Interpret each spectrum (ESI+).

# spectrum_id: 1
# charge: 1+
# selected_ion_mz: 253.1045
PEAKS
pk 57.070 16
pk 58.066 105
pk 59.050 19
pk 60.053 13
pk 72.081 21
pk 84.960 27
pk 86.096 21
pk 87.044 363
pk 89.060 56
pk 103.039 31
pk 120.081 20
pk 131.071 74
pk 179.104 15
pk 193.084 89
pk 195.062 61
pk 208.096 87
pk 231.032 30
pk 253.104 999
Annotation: Best ion formula, uncertain: C11H18NaO5+. This scan alone may not settle the call. (p = 0.81). RT 126 s.
Peak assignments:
  253.104 C11H18NaO5+ (precursor)
  195.062 C8H12NaO4+ loss of C3H6O
  193.084 C9H14NaO3+ loss of C2H4O2
  179.104 C9H16NaO2+ loss of C2H2O3
  131.071 C6H11O3+
  103.039 C4H7O3+
  89.060 C4H9O2+
  87.044 C4H7O2+
  59.050 C3H7O+
  57.070 C4H9+

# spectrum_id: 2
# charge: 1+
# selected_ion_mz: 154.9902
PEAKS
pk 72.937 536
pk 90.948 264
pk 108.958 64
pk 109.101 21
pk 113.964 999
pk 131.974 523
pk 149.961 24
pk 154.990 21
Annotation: Likely inorganic or metal-containing ion. (p = 0.80). RT 126 s.

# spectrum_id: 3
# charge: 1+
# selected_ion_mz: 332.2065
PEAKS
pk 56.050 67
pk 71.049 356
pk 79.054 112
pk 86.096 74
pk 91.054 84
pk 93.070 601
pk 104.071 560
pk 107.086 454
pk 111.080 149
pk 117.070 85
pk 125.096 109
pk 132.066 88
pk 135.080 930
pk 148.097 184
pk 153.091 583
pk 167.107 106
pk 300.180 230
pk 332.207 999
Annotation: Best ion formula, uncertain: C16H30NO6+. (p = 0.63). RT 127 s.
Peak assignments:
  332.207 C16H30NO6+ (precursor)
  300.180 C15H26NO5+ loss of CH4O
  167.107 C10H15O2+
  153.091 C9H13O2+
  148.097 C6H14NO3+
  135.080 C9H11O+
  132.066 C5H10NO3+
  125.096 C8H13O+
  117.070 C9H9+
  111.080 C7H11O+
  107.086 C8H11+
  104.071 C4H10NO2+
  93.070 C7H9+
  91.054 C7H7+
  86.096 C5H12N+
  79.054 C6H7+
  71.049 C4H7O+
  56.050 C3H6N+

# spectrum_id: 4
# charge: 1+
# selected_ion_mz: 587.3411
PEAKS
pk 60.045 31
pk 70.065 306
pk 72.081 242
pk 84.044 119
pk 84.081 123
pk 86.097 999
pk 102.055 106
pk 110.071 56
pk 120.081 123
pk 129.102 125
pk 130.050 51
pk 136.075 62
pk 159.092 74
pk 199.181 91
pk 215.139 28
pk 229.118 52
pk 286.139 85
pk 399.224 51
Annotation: By mass alone: 159.092 C10H11N2+, 130.050 C5H8NO3+, 120.081 C8H10N+, 102.055 C4H8NO2+, 86.097 C5H12N+, 84.081 C5H10N+, 84.044 C4H6NO+, 72.081 C4H10N+, 70.065 C4H8N+. Commonly read as 86.097 (leucine or isoleucine immonium), 70.065 (proline immonium), though other structures fit. RT 128 s.

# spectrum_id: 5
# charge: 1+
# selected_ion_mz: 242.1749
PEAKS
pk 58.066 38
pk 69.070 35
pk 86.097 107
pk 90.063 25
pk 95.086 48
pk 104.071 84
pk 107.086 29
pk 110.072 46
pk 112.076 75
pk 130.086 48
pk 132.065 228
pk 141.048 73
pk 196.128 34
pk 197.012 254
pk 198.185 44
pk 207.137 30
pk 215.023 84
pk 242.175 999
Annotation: Best ion formula, uncertain: C13H24NO3+. This scan alone may not settle the call. (p = 0.81). RT 132 s.
Peak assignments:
  242.175 C13H24NO3+ (precursor)
  207.137 C13H19O2+ loss of H2O + NH3
  198.185 C12H24NO+ loss of CO2
  132.065 C5H10NO3+
  130.086 C6H12NO2+
  112.076 C6H10NO+
  107.086 C8H11+
  104.071 C4H10NO2+
  95.086 C7H11+
  86.097 C5H12N+
  69.070 C5H9+
  58.066 C3H8N+

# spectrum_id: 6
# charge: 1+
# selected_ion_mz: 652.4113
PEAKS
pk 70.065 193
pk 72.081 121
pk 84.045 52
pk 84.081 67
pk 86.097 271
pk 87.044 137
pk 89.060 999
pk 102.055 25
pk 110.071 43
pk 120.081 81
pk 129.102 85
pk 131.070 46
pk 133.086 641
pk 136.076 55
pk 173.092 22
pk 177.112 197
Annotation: Best ion formula, uncertain: C28H62NO15+. Likely class: Organooxygen compounds. (p = 0.90). RT 132 s.
Peak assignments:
  177.112 C8H17O4+
  133.086 C6H13O3+
  131.070 C6H11O3+
  89.060 C4H9O2+
  87.044 C4H7O2+

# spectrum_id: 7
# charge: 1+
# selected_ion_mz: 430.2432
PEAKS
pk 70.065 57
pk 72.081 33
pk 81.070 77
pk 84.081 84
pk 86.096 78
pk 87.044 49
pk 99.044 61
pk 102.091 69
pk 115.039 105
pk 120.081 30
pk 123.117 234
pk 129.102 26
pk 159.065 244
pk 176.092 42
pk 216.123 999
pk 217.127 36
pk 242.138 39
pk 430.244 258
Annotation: [M+H]+ of C21H35NO8, probably COC(=O)CCC(=O)OCCN1C(C)(C)CC(OC(=O)CCC(=O)OC)CC1(C)C. Likely class: Carboxylic acids and derivatives. (p = 0.77). RT 133 s.
Peak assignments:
  430.244 C21H36NO8+ (precursor)
  216.123 C10H18NO4+
  176.092 C7H14NO4+
  159.065 C7H11O4+
  123.117 C9H15+
  115.039 C5H7O3+
  102.091 C5H12NO+
  99.044 C5H7O2+
  87.044 C4H7O2+
  86.096 C5H12N+
  84.081 C5H10N+ tetrahydropyridinium (piperidine type)
  81.070 C6H9+
  70.065 C4H8N+
Chance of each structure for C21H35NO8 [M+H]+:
  COC(=O)CCC(=O)OCCN1C(C)(C)CC(OC(=O)CCC(=O)OC)CC1(C)C, p=0.77
  something else, p=0.23

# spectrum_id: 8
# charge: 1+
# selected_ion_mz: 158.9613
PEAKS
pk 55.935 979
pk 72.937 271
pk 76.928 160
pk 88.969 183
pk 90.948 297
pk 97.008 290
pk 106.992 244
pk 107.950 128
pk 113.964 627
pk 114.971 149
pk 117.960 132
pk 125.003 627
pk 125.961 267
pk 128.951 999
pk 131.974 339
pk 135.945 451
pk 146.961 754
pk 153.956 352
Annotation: Likely inorganic or metal-containing ion. (p = 0.80). RT 133 s.

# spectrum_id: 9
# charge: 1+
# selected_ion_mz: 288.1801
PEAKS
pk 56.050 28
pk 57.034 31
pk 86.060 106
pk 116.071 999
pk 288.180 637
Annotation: Best ion formula, uncertain: C14H26NO5+. (p = 0.68). RT 135 s.
Peak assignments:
  288.180 C14H26NO5+ (precursor)
  116.071 C5H10NO2+
  86.060 C4H8NO+

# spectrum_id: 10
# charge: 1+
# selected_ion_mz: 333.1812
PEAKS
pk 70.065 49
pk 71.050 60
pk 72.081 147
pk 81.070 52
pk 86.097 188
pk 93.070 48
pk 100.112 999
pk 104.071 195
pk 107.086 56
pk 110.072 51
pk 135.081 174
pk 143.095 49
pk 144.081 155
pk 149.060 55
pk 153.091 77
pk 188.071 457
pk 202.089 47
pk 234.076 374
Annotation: By mass alone: 144.081 C10H10N+, 135.081 C9H11O+, 107.086 C8H11+, 104.071 C4H10NO2+, 100.112 C6H14N+, 86.097 C5H12N+, 81.070 C6H9+, 72.081 C4H10N+, 71.050 C4H7O+. Commonly read as 86.097 (leucine or isoleucine immonium), though other structures fit. Formula candidates: C18H25N2O4+ (94% of fragment height). RT 136 s.

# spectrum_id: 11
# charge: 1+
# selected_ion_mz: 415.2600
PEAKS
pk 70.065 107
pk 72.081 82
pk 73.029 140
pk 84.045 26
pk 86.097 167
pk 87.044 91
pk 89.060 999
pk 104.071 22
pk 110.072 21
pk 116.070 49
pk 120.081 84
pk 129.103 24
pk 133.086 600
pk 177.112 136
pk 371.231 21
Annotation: By mass alone: 120.081 C8H10N+, 89.060 C4H9O2+, 87.044 C4H7O2+, 86.097 C5H12N+, 73.029 C3H5O2+, 72.081 C4H10N+, 70.065 C4H8N+. Commonly read as 89.060 (polyethylene glycol unit), 86.097 (leucine or isoleucine immonium), though other structures fit. RT 137 s.

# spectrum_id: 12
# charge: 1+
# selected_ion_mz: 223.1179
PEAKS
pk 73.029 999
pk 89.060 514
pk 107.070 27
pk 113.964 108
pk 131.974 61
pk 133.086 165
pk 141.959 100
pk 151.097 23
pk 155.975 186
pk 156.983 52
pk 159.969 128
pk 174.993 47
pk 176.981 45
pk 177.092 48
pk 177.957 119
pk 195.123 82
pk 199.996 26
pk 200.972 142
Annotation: Tentatively 2-[2-[2-(2-hydroxyethoxy)ethoxy]ethoxy]ethyl formate, O=COCCOCCOCCOCCO (C9H18O6, [M+H]+). Likely class: Carboxylic acids and derivatives. (p = 0.50). RT 138 s.
Peak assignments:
  195.123 C8H19O5+ loss of CO
  133.086 C6H13O3+ loss of C3H6O3
  89.060 C4H9O2+
  73.029 C3H5O2+
Chance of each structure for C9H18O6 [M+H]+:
  2-[2-[2-(2-hydroxyethoxy)ethoxy]ethoxy]ethyl formate, O=COCCOCCOCCOCCO, p=0.50
  something else, p=0.50

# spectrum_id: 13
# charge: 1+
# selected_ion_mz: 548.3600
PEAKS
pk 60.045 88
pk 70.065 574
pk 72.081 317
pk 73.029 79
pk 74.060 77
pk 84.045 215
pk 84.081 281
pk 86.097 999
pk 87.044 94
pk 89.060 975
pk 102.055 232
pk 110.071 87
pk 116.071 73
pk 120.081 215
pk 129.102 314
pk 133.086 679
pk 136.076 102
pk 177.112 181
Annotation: Best ion formula, uncertain: C24H54NO12+. (p = 0.66). RT 138 s.
Peak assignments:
  177.112 C8H17O4+
  136.076 C8H10NO+
  133.086 C6H13O3+
  120.081 C8H10N+
  116.071 C5H10NO2+
  102.055 C4H8NO2+
  89.060 C4H9O2+
  87.044 C4H7O2+
  86.097 C5H12N+
  84.081 C5H10N+
  84.045 C4H6NO+
  74.060 C3H8NO+
  73.029 C3H5O2+
  72.081 C4H10N+
  70.065 C4H8N+
  60.045 C2H6NO+

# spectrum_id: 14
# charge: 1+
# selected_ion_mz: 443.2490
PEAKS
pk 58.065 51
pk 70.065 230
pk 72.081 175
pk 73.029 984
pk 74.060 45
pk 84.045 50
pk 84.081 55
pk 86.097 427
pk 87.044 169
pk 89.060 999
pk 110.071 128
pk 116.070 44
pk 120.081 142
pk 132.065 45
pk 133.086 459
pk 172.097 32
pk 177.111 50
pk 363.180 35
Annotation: By mass alone: 120.081 C8H10N+, 89.060 C4H9O2+, 87.044 C4H7O2+, 86.097 C5H12N+, 84.081 C5H10N+, 73.029 C3H5O2+, 72.081 C4H10N+, 70.065 C4H8N+, 58.065 C3H8N+. Commonly read as 89.060 (polyethylene glycol unit), 86.097 (leucine or isoleucine immonium), 70.065 (proline immonium), though other structures fit. Formula candidates: C20H35N4O7+ (100% of fragment height). RT 139 s.

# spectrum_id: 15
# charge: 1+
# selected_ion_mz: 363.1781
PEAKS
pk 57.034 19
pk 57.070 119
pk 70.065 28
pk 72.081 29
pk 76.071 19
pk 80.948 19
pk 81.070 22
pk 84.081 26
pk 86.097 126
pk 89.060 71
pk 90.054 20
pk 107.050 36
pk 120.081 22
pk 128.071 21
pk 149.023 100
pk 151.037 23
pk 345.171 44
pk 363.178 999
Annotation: By mass alone: 128.071 C6H10NO2+, 120.081 C8H10N+, 107.050 C7H7O+, 90.054 C3H8NO2+, 89.060 C4H9O2+, 86.097 C5H12N+, 84.081 C5H10N+, 81.070 C6H9+, 72.081 C4H10N+, 70.065 C4H8N+, 57.070 C4H9+, 57.034 C3H5O+. Commonly read as 120.081 (phenylalanine immonium), 89.060 (polyethylene glycol unit), 86.097 (leucine or isoleucine immonium), though other structures fit. RT 140 s.

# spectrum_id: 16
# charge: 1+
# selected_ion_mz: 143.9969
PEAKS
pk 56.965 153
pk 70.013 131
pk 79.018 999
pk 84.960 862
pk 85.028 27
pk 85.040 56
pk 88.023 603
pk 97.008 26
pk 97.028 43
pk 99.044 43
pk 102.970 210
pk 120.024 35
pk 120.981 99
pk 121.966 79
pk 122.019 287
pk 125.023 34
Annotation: By mass alone: 79.018 C5H3O+. RT 142 s.

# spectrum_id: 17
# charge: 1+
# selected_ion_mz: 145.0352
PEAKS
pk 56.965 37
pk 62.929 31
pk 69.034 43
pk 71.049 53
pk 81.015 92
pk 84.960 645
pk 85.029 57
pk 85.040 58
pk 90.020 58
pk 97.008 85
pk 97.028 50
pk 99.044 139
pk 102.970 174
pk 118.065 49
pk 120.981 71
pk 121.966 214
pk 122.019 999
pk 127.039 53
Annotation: By mass alone: 85.029 C4H5O2+. RT 142 s.

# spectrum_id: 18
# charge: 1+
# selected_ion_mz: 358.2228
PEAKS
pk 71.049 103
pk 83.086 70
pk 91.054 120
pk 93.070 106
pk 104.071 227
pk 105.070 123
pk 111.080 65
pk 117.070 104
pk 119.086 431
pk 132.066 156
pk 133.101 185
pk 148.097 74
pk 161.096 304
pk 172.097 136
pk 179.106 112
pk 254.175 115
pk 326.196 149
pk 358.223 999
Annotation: Neutral losses: CH4O to 326.196. Formula candidates: C18H32NO6+ (100% of fragment height). Under C18H32NO6+: main product ions: 326.196 C17H28NO5+, 254.175 C14H24NO3+, 179.106 C11H15O2+, 172.097 C8H14NO3+, 161.096 C11H13O+, 133.101 C10H13+, 119.086 C9H11+, 117.070 C9H9+, 111.080 C7H11O+, 105.070 C8H9+, 93.070 C7H9+, 91.054 C7H7+, 83.086 C6H11+, 71.049 C4H7O+. RT 145 s.

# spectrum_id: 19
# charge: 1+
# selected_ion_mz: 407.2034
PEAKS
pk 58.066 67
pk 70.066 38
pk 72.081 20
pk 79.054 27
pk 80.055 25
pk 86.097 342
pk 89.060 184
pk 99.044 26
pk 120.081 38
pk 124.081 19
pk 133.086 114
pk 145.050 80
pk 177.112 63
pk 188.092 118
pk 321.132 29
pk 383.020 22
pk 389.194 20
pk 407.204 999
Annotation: By mass alone: 133.086 C6H13O3+, 120.081 C8H10N+, 89.060 C4H9O2+, 86.097 C5H12N+, 79.054 C6H7+, 72.081 C4H10N+, 70.066 C4H8N+, 58.066 C3H8N+. Commonly read as 133.086 (polyethylene glycol unit), 89.060 (polyethylene glycol unit), 86.097 (leucine or isoleucine immonium), though other structures fit. Formula candidates: C17H31N2O9+ (84% of fragment height). RT 145 s.

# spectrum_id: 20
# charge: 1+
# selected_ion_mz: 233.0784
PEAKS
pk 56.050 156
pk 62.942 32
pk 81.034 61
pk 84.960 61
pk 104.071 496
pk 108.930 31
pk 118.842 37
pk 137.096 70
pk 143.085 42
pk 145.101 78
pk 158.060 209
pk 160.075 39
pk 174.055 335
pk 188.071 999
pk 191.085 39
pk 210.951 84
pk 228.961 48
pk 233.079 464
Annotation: Best ion formula, uncertain: C11H14NaO4+. This scan alone may not settle the call. Some main peaks are unassigned, so the spectrum may be mixed. RT 150 s.

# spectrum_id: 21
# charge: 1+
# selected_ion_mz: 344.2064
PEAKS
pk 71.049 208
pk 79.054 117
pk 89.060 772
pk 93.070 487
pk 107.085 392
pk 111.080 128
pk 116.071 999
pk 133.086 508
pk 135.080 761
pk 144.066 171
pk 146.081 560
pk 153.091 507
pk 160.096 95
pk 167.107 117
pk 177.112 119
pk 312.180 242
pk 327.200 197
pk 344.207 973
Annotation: Best ion formula, uncertain: C17H30NO6+. (p = 0.63). RT 150 s.
Peak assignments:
  344.207 C17H30NO6+ (precursor)
  312.180 C16H26NO5+ loss of CH4O
  177.112 C8H17O4+
  167.107 C10H15O2+
  160.096 C7H14NO3+
  153.091 C9H13O2+
  146.081 C6H12NO3+
  144.066 C6H10NO3+
  135.080 C9H11O+
  133.086 C6H13O3+
  116.071 C5H10NO2+
  111.080 C7H11O+
  107.085 C8H11+
  93.070 C7H9+
  89.060 C4H9O2+
  79.054 C6H7+
  71.049 C4H7O+

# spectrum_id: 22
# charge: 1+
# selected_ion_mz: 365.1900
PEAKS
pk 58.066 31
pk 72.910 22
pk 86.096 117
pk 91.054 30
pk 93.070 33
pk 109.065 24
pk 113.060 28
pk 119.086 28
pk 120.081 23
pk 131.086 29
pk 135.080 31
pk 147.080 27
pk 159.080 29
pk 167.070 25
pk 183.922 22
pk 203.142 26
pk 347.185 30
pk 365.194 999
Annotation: By mass alone: 131.086 C10H11+, 120.081 C8H10N+, 119.086 C9H11+, 109.065 C7H9O+, 93.070 C7H9+, 91.054 C7H7+, 86.096 C5H12N+, 58.066 C3H8N+. Commonly read as 120.081 (phenylalanine immonium), 91.054 (benzyl or tropylium), 86.096 (leucine or isoleucine immonium), though other structures fit. RT 151 s.

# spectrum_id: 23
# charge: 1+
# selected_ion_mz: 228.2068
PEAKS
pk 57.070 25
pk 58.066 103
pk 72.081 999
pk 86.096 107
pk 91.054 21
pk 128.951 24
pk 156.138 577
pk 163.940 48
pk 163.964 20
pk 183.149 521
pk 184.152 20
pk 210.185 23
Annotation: Best ion formula, uncertain: C12H26N3O+. (p = 0.58). RT 151 s.
Peak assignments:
  183.149 C10H19N2O+ loss of C2H7N
  156.138 C9H18NO+ loss of C3H8N2
  86.096 C5H12N+
  72.081 C4H10N+
  58.066 C3H8N+

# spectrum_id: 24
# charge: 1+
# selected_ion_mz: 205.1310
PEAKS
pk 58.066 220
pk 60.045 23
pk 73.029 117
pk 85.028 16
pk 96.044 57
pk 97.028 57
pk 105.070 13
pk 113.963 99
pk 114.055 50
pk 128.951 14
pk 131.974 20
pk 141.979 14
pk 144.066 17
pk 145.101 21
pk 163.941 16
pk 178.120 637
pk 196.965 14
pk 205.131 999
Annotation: Best ion formula, uncertain: C10H18N2NaO+. (p = 0.76). RT 151 s.
Peak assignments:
  205.131 C10H18N2NaO+ (precursor)
  178.120 C9H17NNaO+ loss of HCN
  96.044 C5H6NO+
  58.066 C3H8N+

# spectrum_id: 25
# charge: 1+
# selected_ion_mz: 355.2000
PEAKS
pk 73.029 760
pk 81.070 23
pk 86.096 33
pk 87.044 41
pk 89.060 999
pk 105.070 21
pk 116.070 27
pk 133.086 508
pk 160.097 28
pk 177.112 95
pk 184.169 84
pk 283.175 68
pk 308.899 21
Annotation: Best ion formula, uncertain: C21H27N2O3+. This scan alone may not settle the call. (p = 0.75). RT 153 s.
Peak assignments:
  184.169 C11H22NO+
  87.044 C4H7O2+
  73.029 C3H5O2+

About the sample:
Source given for the study: environmental samples
Instrument: Q Exactive
Preparation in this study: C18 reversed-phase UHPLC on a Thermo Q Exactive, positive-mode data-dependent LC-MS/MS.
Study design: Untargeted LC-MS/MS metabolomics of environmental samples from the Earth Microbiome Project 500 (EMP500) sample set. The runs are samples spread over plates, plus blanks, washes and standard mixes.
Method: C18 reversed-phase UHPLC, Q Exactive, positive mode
Dataset: EMP 500 Metabolomics
Tags: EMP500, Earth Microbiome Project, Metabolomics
